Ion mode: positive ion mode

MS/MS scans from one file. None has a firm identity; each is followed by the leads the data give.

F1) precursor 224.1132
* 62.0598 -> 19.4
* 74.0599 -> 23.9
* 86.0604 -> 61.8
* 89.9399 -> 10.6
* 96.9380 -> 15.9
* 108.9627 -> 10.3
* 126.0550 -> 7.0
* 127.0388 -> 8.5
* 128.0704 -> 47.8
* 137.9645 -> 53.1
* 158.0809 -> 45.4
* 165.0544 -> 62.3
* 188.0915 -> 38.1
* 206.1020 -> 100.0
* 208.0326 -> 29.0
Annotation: Ion C8H18NO6+, likely [M+H]+ of C8H17NO6; structure open. This spectrum alone may not be enough to confirm it.
Assigned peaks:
  m/z 62.0598 C2H8NO+
  m/z 74.0599 C3H8NO+
  m/z 86.0604 C4H8NO+
  m/z 126.0550 C6H8NO2+ (C2H10O4 lost)
  m/z 127.0388 C6H7O3+ (C2H11NO3 lost)
  m/z 128.0704 C6H10NO2+ (C2H8O4 lost)
  m/z 158.0809 C7H12NO3+ (CH6O3 lost)
  m/z 188.0915 C8H14NO4+ (2 H2O lost)
  m/z 206.1020 C8H16NO5+ (H2O lost)
Candidates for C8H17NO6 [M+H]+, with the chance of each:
  O=CC(NCCO)C(O)C(O)C(O)CO (in silico) 0.09
  3-(2-hydroxyethylamino)-6-(hydroxymethyl)oxane-2,4,5-triol, OCCNC1C(O)OC(CO)C(O)C1O 0.05
  OCCNCC1OC(O)(CO)C(O)C1O 0.03
  none of these 0.83

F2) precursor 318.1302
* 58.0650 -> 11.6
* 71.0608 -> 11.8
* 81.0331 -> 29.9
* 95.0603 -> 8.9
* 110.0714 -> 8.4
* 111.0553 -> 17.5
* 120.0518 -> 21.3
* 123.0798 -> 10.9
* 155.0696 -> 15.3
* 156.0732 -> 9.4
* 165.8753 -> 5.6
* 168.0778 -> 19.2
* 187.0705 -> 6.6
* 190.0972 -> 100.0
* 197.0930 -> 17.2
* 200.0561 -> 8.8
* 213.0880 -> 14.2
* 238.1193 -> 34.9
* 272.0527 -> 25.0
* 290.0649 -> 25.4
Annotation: Best ion formula, uncertain: C12H20N3O7+. This spectrum alone may not be enough to confirm it.
Assigned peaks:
  m/z 58.0650 C3H8N+
  m/z 71.0608 C3H7N2+
  m/z 81.0331 C5H5O+
  m/z 95.0603 C5H7N2+
  m/z 110.0714 C5H8N3+
  m/z 111.0553 C5H7N2O+
  m/z 123.0798 C8H11O+
  m/z 155.0696 C8H11O3+
  m/z 168.0778 C9H12O3+•
  m/z 187.0705 C7H11N2O4+
  m/z 190.0972 C10H12N3O+
  m/z 197.0930 C9H13N2O3+
  m/z 200.0561 C8H10NO5+
  m/z 238.1193 C11H16N3O3+ (CH4O4 lost)
Candidates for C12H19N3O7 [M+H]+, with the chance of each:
  N-(1-Deoxy-1-fructosyl)histidine, O=C(O)C(Cc1c[nH]cn1)NCC1(O)OC(CO)C(O)C1O 0.14
  <small>D</small>-Fructose-<small>L</small>-histidine, O=C(O)C(Cc1cnc[nH]1)NCC(=O)C(O)C(O)C(O)CO 0.12
  O=C(O)C(Cc1cnc[nH]1)NCC1(O)OCC(O)C(O)C1O 0.03
  none of these 0.71

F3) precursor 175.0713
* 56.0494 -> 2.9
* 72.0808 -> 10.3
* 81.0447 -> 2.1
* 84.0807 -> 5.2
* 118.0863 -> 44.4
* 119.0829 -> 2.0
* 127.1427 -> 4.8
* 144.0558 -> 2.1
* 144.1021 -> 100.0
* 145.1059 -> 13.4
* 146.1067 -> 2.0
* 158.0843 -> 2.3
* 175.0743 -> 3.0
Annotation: Small ions: 72.0808 C4H10N+.

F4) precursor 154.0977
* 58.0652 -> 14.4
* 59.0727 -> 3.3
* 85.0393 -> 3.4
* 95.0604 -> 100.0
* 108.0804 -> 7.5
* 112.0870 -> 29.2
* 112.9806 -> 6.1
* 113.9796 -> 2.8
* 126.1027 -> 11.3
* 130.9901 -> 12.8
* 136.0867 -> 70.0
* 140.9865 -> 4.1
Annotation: [M+H]+ of C7H11N3O, probably N-Acetylhistamine, CC(=O)NCCc1c[nH]cn1.
Assigned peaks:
  m/z 58.0652 C3H8N+ (C4H4N2O lost)
  m/z 95.0604 C5H7N2+ (piece *CCc1c[nH]cn1)
  m/z 112.0870 C5H10N3+ (C2H2O lost)
  m/z 126.1027 C6H12N3+ (CO lost)
  m/z 136.0867 C7H10N3+ (H2O lost)
Candidates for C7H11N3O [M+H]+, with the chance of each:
  N-Acetylhistamine, CC(=O)NCCc1c[nH]cn1 0.85
  none of these 0.15

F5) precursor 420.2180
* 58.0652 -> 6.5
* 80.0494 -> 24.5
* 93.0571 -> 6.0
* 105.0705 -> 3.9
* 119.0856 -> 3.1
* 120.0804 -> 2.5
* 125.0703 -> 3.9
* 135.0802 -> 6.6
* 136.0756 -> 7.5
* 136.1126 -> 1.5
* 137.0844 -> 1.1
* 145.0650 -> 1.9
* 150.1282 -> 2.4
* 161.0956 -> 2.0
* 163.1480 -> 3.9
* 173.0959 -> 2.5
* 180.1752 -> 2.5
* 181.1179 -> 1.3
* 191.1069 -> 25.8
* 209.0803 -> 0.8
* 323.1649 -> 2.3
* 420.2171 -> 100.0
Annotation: Tentative formulas, best first: C26H30NO4+ 0.85. Assuming C26H30NO4+: fragment formulas: 323.1649 C21H23O3+, 191.1069 C12H15O2+, 180.1752 C12H22N+, 173.0959 C12H13O+, 163.1480 C12H19+, 161.0956 C11H13O+, 150.1282 C10H16N+, 145.0650 C10H9O+, 136.1126 C9H14N+, 136.0756 C8H10NO+, 135.0802 C9H11O+, 120.0804 C8H10N+, 119.0856 C9H11+, 105.0705 C8H9+, 80.0494 C5H6N+, 58.0652 C3H8N+.

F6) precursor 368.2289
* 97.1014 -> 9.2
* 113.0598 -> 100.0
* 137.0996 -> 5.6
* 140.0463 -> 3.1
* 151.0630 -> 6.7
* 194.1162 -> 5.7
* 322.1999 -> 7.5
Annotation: Tentative formulas, best first: C16H34NO8+ 0.38. Small ions: 113.0598 C6H9O2+, 97.1014 C7H13+.

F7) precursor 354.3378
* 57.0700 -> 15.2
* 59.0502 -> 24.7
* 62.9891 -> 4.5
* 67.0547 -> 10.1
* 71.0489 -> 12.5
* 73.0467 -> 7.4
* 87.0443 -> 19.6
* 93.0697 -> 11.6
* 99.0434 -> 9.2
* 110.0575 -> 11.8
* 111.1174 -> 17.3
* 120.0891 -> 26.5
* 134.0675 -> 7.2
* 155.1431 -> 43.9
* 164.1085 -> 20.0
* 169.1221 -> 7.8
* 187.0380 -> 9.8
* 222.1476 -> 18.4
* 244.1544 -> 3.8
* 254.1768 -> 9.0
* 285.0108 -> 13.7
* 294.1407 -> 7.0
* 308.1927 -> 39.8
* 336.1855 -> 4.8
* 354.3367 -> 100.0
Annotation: Best ion formula, uncertain: C22H44NO2+.

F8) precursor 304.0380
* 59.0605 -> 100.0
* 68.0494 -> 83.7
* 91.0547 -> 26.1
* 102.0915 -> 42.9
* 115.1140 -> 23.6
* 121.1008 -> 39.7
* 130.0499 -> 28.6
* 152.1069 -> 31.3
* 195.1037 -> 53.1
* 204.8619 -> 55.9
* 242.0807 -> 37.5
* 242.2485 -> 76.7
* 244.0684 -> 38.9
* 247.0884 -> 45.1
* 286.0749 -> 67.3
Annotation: Small ions: 102.0915 C5H12NO+, 91.0547 C7H7+, 68.0494 C4H6N+, 59.0605 C2H7N2+. Commonly read as 91.0547 (benzyl or tropylium), though other structures fit.

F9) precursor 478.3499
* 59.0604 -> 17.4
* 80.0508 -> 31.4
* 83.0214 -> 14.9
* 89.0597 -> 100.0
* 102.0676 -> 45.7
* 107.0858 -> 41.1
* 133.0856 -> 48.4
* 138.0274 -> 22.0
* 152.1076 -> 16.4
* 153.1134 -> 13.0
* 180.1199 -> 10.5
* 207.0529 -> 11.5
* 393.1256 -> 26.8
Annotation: Small ions: 153.1134 C7H13N4+, 152.1076 C9H14NO+, 107.0858 C8H11+, 89.0597 C4H9O2+, 59.0604 C2H7N2+. Commonly read as 89.0597 (polyethylene glycol unit), though other structures fit.

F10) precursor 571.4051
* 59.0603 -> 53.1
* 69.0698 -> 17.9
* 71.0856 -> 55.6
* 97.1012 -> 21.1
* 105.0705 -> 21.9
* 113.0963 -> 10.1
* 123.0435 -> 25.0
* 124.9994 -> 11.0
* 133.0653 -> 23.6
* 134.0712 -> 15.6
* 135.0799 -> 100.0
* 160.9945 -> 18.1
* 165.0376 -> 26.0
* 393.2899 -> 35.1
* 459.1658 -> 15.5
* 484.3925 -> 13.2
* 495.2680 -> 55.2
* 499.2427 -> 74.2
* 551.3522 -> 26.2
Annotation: Small ions: 134.0712 C7H8N3+, 113.0963 C7H13O+, 105.0705 C8H9+, 97.1012 C7H13+, 71.0856 C5H11+, 69.0698 C5H9+, 59.0603 C2H7N2+.

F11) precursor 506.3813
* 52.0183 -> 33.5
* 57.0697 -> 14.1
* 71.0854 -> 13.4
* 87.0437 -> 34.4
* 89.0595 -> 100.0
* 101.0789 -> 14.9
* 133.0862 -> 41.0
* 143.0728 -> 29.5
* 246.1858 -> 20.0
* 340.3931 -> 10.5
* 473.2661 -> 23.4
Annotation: Small ions: 133.0862 C6H13O3+, 89.0595 C4H9O2+, 87.0437 C4H7O2+, 71.0854 C5H11+, 57.0697 C4H9+, 52.0183 C3H2N+. Commonly read as 133.0862 (polyethylene glycol unit), 89.0595 (polyethylene glycol unit), though other structures fit.

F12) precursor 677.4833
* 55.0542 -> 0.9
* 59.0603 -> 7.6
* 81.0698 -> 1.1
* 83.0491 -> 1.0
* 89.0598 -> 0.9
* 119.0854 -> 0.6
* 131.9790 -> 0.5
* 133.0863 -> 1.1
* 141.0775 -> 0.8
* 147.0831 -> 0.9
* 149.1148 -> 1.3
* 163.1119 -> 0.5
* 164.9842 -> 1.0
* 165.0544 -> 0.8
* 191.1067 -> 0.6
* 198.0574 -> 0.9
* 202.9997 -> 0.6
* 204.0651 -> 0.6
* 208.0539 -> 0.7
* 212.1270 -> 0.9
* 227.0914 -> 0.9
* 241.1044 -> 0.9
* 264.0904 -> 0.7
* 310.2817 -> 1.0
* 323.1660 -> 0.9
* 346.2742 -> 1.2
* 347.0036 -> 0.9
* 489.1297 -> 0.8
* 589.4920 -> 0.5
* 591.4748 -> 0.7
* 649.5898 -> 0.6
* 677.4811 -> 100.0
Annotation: Small ions: 163.1119 C11H15O+, 133.0863 C6H13O3+, 119.0854 C9H11+, 89.0598 C4H9O2+, 83.0491 C5H7O+, 81.0698 C6H9+, 59.0603 C2H7N2+, 55.0542 C4H7+.

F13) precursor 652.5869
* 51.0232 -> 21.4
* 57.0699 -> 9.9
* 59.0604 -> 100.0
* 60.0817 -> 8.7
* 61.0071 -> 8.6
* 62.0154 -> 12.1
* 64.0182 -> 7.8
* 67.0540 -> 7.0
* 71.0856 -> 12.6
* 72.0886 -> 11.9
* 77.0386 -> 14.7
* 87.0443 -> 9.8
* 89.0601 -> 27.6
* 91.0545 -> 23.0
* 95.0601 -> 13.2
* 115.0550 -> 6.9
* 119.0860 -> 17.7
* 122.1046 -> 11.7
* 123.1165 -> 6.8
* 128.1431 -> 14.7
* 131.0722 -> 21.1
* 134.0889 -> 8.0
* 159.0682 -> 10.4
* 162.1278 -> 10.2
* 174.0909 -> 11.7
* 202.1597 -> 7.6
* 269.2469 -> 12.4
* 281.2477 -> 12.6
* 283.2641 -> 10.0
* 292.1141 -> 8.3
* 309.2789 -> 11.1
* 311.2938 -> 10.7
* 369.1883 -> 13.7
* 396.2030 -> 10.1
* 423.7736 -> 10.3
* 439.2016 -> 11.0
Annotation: Small ions: 162.1278 C11H16N+, 128.1431 C8H18N+, 123.1165 C9H15+, 119.0860 C9H11+, 95.0601 C5H7N2+, 91.0545 C7H7+, 89.0601 C4H9O2+, 87.0443 C4H7O2+, 77.0386 C6H5+, 71.0856 C5H11+, 67.0540 C5H7+, 64.0182 C4H2N+, 59.0604 C2H7N2+, 57.0699 C4H9+, 51.0232 C4H3+. Commonly read as 91.0545 (benzyl or tropylium), 89.0601 (polyethylene glycol unit), though other structures fit.

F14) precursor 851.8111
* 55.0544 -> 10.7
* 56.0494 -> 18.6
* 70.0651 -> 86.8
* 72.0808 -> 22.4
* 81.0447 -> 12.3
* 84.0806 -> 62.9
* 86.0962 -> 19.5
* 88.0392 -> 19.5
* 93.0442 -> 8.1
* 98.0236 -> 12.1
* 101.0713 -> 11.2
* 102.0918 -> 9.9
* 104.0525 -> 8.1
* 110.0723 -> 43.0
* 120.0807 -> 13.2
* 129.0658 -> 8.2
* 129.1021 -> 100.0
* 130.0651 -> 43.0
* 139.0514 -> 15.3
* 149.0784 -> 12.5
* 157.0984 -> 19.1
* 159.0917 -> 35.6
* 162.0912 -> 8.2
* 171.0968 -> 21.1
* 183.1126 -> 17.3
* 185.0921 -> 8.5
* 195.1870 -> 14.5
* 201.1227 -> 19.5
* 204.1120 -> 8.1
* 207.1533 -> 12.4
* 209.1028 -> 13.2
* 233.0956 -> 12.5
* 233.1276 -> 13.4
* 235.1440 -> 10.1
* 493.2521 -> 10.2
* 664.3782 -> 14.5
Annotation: Small ions: 159.0917 C10H11N2+, 130.0651 C9H8N+, 129.1021 C6H13N2O+, 129.0658 C5H9N2O2+, 120.0807 C8H10N+, 102.0918 C5H12NO+, 101.0713 C4H9N2O+, 98.0236 C4H4NO2+, 93.0442 C5H5N2+, 88.0392 C3H6NO2+, 86.0962 C5H12N+, 84.0806 C5H10N+, 81.0447 C4H5N2+, 72.0808 C4H10N+, 70.0651 C4H8N+, 56.0494 C3H6N+, 55.0544 C4H7+. Commonly read as 159.0917 (tryptophan immonium), 130.0651 (indole methylene), 86.0962 (leucine or isoleucine immonium), though other structures fit.

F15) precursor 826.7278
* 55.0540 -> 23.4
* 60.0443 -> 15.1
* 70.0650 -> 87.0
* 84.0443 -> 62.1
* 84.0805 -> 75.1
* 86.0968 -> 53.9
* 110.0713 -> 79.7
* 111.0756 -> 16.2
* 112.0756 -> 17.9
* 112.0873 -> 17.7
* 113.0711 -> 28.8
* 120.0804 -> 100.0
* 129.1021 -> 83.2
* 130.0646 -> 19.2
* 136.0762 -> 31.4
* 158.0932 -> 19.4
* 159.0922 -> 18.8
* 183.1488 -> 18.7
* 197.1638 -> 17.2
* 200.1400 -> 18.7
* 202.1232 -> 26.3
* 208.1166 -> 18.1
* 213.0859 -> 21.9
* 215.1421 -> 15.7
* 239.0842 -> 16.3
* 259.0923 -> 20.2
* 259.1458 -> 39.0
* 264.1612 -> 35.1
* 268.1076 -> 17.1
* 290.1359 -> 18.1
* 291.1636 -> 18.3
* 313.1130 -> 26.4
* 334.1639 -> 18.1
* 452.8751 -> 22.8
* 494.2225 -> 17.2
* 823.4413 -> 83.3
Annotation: Small ions: 159.0922 C10H11N2+, 136.0762 C8H10NO+, 130.0646 C9H8N+, 129.1021 C6H13N2O+, 120.0804 C8H10N+, 113.0711 C5H9N2O+, 112.0756 C6H10NO+, 110.0713 C5H8N3+, 86.0968 C5H12N+, 84.0805 C5H10N+, 84.0443 C4H6NO+, 70.0650 C4H8N+, 60.0443 C2H6NO+, 55.0540 C4H7+. Commonly read as 159.0922 (tryptophan immonium), 136.0762 (tyrosine immonium), 130.0646 (indole methylene), though other structures fit.

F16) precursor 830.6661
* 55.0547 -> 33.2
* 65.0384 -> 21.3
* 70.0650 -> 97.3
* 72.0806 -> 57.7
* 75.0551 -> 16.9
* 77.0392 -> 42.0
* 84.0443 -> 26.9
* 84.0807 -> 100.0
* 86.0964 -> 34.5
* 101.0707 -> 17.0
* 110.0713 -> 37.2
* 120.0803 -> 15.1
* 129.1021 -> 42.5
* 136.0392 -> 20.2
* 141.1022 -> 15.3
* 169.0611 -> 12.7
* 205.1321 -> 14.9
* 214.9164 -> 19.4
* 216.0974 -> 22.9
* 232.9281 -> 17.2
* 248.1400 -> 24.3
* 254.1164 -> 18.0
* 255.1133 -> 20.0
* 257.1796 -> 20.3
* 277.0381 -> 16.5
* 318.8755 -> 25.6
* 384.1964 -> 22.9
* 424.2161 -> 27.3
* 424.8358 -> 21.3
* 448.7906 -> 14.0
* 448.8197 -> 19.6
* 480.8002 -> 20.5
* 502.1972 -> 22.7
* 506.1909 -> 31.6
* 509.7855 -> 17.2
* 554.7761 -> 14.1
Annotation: Small ions: 169.0611 C7H9N2O3+, 141.1022 C7H13N2O+, 129.1021 C6H13N2O+, 120.0803 C8H10N+, 110.0713 C5H8N3+, 101.0707 C4H9N2O+, 86.0964 C5H12N+, 84.0807 C5H10N+, 84.0443 C4H6NO+, 77.0392 C6H5+, 75.0551 C2H7N2O+, 72.0806 C4H10N+, 70.0650 C4H8N+, 65.0384 C5H5+, 55.0547 C4H7+. Commonly read as 120.0803 (phenylalanine immonium), 110.0713 (histidine immonium), 86.0964 (leucine or isoleucine immonium), though other structures fit.
